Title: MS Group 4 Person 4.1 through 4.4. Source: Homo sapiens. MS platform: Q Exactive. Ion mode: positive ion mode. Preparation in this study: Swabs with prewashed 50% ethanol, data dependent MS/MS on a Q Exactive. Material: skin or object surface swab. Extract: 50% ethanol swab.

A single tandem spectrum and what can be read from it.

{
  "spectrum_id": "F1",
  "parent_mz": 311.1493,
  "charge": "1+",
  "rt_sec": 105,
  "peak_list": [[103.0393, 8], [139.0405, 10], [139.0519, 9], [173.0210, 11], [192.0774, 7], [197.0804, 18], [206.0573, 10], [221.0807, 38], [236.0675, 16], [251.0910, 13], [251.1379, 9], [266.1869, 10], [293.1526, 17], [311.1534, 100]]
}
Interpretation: By mass alone: 103.0393 C4H7O3+. No formula scored well. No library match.
